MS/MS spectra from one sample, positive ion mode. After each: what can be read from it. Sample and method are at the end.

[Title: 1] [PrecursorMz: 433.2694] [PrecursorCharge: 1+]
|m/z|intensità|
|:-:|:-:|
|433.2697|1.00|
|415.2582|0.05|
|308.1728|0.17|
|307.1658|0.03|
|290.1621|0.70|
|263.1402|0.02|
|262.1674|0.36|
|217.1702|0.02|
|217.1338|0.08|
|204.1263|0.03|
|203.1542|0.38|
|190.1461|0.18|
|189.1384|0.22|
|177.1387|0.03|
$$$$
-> Formula candidates: C24H37N2O5+ (score 0.94, explains 77%). Top candidate: [M+H]+ of C24H36N2O5. Under C24H37N2O5+: assigned ions: 307.1658 C16H23N2O4+, 217.1338 C13H17N2O+, 203.1542 C13H19N2+, 189.1384 C12H17N2+. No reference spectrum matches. Retention 309 s.

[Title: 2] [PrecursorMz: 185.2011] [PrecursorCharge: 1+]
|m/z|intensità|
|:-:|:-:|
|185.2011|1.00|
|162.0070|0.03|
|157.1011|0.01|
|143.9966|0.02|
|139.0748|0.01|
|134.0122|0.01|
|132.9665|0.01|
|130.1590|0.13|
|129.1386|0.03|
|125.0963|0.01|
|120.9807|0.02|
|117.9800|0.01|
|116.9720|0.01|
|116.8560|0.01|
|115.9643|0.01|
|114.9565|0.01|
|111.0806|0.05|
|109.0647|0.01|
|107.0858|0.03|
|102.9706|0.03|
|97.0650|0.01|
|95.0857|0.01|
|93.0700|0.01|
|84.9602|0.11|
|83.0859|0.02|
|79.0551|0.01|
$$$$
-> Tentative composition C11H25N2+. Retention 332 s.

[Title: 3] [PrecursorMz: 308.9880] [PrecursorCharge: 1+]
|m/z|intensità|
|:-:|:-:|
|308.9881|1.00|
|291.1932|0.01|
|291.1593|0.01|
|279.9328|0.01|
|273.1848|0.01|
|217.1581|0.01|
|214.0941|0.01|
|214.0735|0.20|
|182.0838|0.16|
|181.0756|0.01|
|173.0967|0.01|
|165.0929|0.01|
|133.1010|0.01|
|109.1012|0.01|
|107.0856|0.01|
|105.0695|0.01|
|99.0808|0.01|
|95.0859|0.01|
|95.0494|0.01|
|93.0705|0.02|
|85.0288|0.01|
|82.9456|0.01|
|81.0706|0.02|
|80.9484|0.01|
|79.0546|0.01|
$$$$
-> Small ions: 107.0856 C8H11+, 99.0808 C6H11O+, 95.0859 C7H11+, 95.0494 C6H7O+, 93.0705 C7H9+, 85.0288 C4H5O2+. No formula scored well. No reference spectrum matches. Retention 344 s.

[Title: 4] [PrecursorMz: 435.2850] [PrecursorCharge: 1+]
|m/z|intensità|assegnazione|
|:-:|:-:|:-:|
|435.2857|1.00|C24H39N2O5+ precursor|
|425.0074|0.03||
|417.2742|0.18|C24H37N2O4+|
|399.2646|0.03|C24H35N2O3+|
|364.2269|0.03|C24H30NO2+|
|330.2058|0.02||
|311.1238|0.02||
|279.1705|0.07|C15H23N2O3+|
|262.1438|0.05|C15H20NO3+|
|261.1608|0.09|C15H21N2O2+|
|253.1541|0.16|C13H21N2O3+|
|252.1476|0.03|C13H20N2O3+•|
|244.1333|0.04|C15H18NO2+|
|235.1438|0.13|C13H19N2O2+|
|218.1178|0.03|C13H16NO2+|
|207.1487|0.02|C12H19N2O+|
|192.1024|0.06|C11H14NO2+|
|179.1189|0.02|C10H15N2O+|
|166.1103|0.04|C9H14N2O+•|
|161.8203|0.02||
|126.9780|0.02||
|109.1017|0.03|C8H13+|
|105.0705|0.03|C8H9+|
$$$$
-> Likely formula C24H38N2O5 ([M+H]+, ion C24H39N2O5+). (p = 0.71). Retention 371 s.

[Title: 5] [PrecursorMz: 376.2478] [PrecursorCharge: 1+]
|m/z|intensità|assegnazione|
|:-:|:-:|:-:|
|376.2482|1.00|C22H34NO4+ precursor|
|316.2263|0.09||
|229.0384|0.09||
|211.0279|0.06||
|197.1316|0.04||
|185.1321|0.05|C14H17+|
|171.1163|0.11|C13H15+|
|169.1006|0.05|C13H13+|
|159.1169|0.06|C12H15+|
|157.1010|0.14|C12H13+|
|149.0961|0.04|C10H13O+|
|145.1010|0.13|C11H13+|
|143.0858|0.08|C11H11+|
|133.1012|0.08||
|131.0855|0.07|C10H11+|
|129.0698|0.18|C10H9+|
|121.1014|0.05||
|119.0856|0.26|C9H11+|
|117.0700|0.10|C9H9+|
|107.0852|0.05|C8H11+|
|105.0703|0.06|C8H9+|
|95.0859|0.04|C7H11+|
|93.0702|0.07|C7H9+|
|91.0546|0.07|C7H7+|
|86.0969|0.04|C5H12N+|
|84.0449|0.05|C4H6NO+|
|81.0703|0.05|C6H9+|
|79.0547|0.06|C6H7+|
$$$$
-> Likely formula C22H33NO4 ([M+H]+, ion C22H34NO4+). (p = 0.71). Retention 384 s.

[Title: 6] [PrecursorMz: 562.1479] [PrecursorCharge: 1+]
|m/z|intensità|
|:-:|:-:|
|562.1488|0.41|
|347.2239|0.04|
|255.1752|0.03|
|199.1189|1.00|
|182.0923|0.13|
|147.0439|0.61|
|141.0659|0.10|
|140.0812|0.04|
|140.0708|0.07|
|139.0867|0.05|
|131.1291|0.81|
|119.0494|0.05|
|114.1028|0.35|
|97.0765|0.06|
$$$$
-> Small ions: 141.0659 C6H9N2O2+, 140.0708 C7H10NO2+, 131.1291 C5H15N4+, 114.1028 C5H12N3+, 97.0765 C5H9N2+. No formula scored well. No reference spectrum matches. Retention 385 s.

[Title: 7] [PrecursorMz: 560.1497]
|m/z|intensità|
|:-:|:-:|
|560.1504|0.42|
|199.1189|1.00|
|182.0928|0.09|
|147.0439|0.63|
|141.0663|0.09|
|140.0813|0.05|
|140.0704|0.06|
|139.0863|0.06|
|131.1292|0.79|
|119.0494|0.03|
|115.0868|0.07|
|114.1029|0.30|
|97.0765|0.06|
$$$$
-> Small ions: 141.0663 C6H9N2O2+, 140.0704 C7H10NO2+, 131.1292 C5H15N4+, 115.0868 C5H11N2O+, 114.1029 C5H12N3+, 97.0765 C5H9N2+. No formula scored well. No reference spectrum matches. Retention 387 s.

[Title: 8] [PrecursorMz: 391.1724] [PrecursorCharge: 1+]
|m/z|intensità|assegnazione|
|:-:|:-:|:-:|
|391.1721|0.57|C19H28NaO7+ precursor|
|259.1561|0.07||
|243.1850|0.06||
|227.1671|0.06||
|167.0337|0.08|C8H7O4+|
|149.0233|1.00|C8H5O3+|
$$$$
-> Tentative composition C19H28NaO7+. This ion alone may not settle the call. (p = 0.74). Retention 388 s.

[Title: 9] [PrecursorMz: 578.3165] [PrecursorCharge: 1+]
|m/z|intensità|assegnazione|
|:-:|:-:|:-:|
|363.2164|0.17||
|271.1688|0.14|C18H23O2+|
|253.1582|0.08|C18H21O+|
|243.1749|0.11|C17H23O+|
|205.1075|0.06|C9H17O5+|
|187.0965|1.00|C9H15O4+|
|183.1171|0.06|C14H15+|
|175.1116|0.06|C12H15O+|
|169.1017|0.06|C13H13+|
|159.1167|0.07|C12H15+|
|147.1169|0.07|C11H15+|
|145.1010|0.09|C11H13+|
|135.0802|0.07|C9H11O+|
|131.0859|0.07|C10H11+|
|131.0702|0.12|C6H11O3+|
|121.1015|0.07||
|121.0647|0.06|C8H9O+|
|119.0860|0.07|C9H11+|
|117.0703|0.09|C9H9+|
|113.0601|0.26|C6H9O2+|
|107.0858|0.09|C8H11+|
|103.0392|0.27|C4H7O3+|
|95.0494|0.14|C6H7O+|
|93.0704|0.10|C7H9+|
|91.0548|0.08|C7H7+|
|85.0653|0.21|C5H9O+|
|81.0705|0.08|C6H9+|
|79.0549|0.13|C6H7+|
$$$$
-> Tentative composition C27H48NO12+. The call may need more than this one scan. (p = 0.53). Retention 398 s.

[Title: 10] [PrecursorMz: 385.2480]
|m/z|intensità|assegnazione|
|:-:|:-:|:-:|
|385.2487|1.00|C23H33N2O3+ precursor|
|276.1466|0.69|C15H20N2O3+•|
|275.1387|0.06|C15H19N2O3+|
|259.1444|0.04|C15H19N2O2+|
|247.1441|0.21|C14H19N2O2+|
|219.1136|0.05|C12H15N2O2+|
|217.1332|0.13|C13H17N2O+|
|189.1391|0.05|C12H17N2+|
|189.1020|0.07|C11H13N2O+|
|187.1225|0.06|C12H15N2+|
|176.1312|0.03||
|175.1233|0.04|C11H15N2+|
|162.1156|0.03||
$$$$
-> Tentative composition C23H33N2O3+. (p = 0.61). Retention 399 s.

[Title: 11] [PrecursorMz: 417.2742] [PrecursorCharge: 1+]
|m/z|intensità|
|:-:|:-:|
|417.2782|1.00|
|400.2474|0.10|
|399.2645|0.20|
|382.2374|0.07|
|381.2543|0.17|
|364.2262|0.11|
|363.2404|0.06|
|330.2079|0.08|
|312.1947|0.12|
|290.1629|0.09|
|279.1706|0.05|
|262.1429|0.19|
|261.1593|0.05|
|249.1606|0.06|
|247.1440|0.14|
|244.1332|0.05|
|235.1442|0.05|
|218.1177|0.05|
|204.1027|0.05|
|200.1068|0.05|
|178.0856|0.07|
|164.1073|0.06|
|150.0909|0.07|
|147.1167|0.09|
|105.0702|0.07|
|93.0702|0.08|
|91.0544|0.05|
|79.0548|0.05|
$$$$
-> Mass differences fit H2O to 399.2645, H2O + NH3 to 382.2374, 2 H2O to 381.2543. Small ions: 164.1073 C10H14NO+, 147.1167 C11H15+, 105.0702 C8H9+, 93.0702 C7H9+, 91.0544 C7H7+, 79.0548 C6H7+. No formula scored well. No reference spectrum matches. Retention 401 s.

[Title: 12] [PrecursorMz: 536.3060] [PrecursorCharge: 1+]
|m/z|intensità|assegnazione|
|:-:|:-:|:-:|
|321.2059|1.00||
|303.1955|0.09||
|247.1691|0.80|C16H23O2+|
|229.1586|0.59|C16H21O+|
|211.1480|0.20|C16H19+|
|203.1795|0.11|C15H23+|
|203.0912|0.12|C9H15O5+|
|201.1638|0.43|C15H21+|
|187.1484|0.14|C14H19+|
|185.1325|0.13|C14H17+|
|173.1325|0.08|C13H17+|
|169.1012|0.11|C13H13+|
|163.1118|0.11|C11H15O+|
|159.1170|0.14|C12H15+|
|149.0963|0.24|C10H13O+|
|147.1169|0.10|C11H15+|
|145.1012|0.26|C11H13+|
|133.1012|0.11||
|131.0856|0.14|C10H11+|
|129.0551|0.09|C6H9O3+|
|121.1014|0.65||
|119.0858|0.17|C9H11+|
|111.0443|0.10|C6H7O2+|
|107.0861|0.08|C8H11+|
|93.0703|0.20|C7H9+|
|91.0548|0.08|C7H7+|
|81.0704|0.09|C6H9+|
|79.0548|0.19|C6H7+|
$$$$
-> Likely formula C25H42O11 ([M+NH4]+, ion C25H46NO11+). (p = 0.96). Retention 404 s.

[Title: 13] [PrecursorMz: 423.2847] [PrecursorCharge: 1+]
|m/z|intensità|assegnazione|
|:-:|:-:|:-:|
|423.2859|1.00|C23H39N2O5+ precursor|
|405.2742|0.06|C23H37N2O4+|
|387.2635|0.01||
|361.1454|0.01||
|337.3607|0.01||
|315.0014|0.01||
|311.1610|0.02|C15H23N2O5+|
|285.1353|0.05||
|267.1259|0.04||
|265.1546|0.02|C14H21N2O3+|
|250.1263|0.01||
|250.0991|0.11||
|249.1597|0.01|C14H21N2O2+|
|247.1442|0.02|C14H19N2O2+|
|242.0941|0.07||
|239.1391|0.14|C12H19N2O3+|
|238.1312|0.03|C12H18N2O3+•|
|224.1285|0.01|C12H18NO3+|
|223.1437|0.01|C12H19N2O2+|
|221.1285|0.14|C12H17N2O2+|
|206.1181|0.02|C12H16NO2+|
|198.8821|0.01||
|193.1334|0.01|C11H17N2O+|
|177.1022|0.02|C10H13N2O+|
|165.1025|0.02|C9H13N2O+|
|151.0768|0.01||
|90.9774|0.01||
|79.9800|0.01||
$$$$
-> Tentative composition C23H39N2O5+. (p = 0.72). Retention 405 s.

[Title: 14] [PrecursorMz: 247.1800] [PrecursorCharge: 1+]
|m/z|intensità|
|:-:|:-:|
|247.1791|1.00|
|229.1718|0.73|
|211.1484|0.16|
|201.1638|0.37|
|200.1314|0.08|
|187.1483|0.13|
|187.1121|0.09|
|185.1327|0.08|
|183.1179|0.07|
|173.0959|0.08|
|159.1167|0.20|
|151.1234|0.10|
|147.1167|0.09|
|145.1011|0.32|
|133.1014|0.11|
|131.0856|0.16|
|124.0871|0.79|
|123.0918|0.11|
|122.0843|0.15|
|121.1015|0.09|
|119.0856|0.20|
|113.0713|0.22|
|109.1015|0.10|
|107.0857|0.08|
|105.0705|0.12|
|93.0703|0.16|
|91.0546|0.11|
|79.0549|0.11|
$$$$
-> Small ions: 173.0959 C12H13O+, 159.1167 C12H15+, 151.1234 C9H15N2+, 147.1167 C11H15+, 145.1011 C11H13+, 131.0856 C10H11+, 123.0918 C7H11N2+, 119.0856 C9H11+, 113.0713 C5H9N2O+, 109.1015 C8H13+, 107.0857 C8H11+, 105.0705 C8H9+, 93.0703 C7H9+, 91.0546 C7H7+. No formula scored well. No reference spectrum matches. Retention 406 s.

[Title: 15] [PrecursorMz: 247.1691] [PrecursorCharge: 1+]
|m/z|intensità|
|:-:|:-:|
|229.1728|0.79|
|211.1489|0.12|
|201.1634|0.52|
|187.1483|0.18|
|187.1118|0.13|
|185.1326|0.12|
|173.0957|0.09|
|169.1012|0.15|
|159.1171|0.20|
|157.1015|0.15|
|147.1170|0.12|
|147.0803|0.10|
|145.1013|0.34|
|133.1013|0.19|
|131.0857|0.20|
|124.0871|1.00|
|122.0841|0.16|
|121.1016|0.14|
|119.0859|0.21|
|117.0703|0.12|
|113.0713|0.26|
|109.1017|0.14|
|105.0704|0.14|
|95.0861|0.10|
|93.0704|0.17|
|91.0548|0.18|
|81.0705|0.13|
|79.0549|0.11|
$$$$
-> Possibly a dimer of the ion at 124.0871. Mass differences fit 2 H2O to 211.1489, CH2O2 to 201.1634, C2H4O2 to 187.1483. Small ions: 159.1171 C12H15+, 157.1015 C12H13+, 147.1170 C11H15+, 147.0803 C10H11O+, 145.1013 C11H13+, 131.0857 C10H11+, 119.0859 C9H11+, 117.0703 C9H9+, 109.1017 C8H13+, 105.0704 C8H9+, 95.0861 C7H11+, 93.0704 C7H9+, 91.0548 C7H7+. No formula scored well. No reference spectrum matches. Retention 406 s.

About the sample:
Source given for the study: environmental samples
Mass spectrometer: Q Exactive
Preparation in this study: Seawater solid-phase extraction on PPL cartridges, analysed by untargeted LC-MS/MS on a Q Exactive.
Extract: PPL solid-phase extraction
Material: coastal sea water DOM
Project: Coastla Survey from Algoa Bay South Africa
